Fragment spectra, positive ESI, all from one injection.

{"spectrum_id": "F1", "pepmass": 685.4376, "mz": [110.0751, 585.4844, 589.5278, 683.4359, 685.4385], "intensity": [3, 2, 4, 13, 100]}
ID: Composition C42H63NaO4P+; not identified further. Another ion of the same compound would help confirm this. Elutes at 6.7 min.

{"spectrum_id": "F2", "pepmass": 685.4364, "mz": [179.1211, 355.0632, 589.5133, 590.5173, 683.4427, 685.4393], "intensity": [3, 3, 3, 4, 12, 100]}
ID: Ion formula probably C42H63NaO4P+. Another ion of the same compound would help confirm this. Elutes at 6.6 min.

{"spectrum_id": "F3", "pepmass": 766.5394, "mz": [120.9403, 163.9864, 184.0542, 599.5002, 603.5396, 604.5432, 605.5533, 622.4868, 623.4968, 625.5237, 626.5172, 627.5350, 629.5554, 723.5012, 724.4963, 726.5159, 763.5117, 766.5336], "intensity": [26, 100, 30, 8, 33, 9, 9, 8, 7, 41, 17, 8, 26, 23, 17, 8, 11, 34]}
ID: A weak lead: PE 38:5, C43H76NO8P, [M+H]+. Elutes at 6.7 min.

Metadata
Instrument: impact HD
Run type: blank
Study: Mount Pisgah Mushrooms 2019 Samples
Accession: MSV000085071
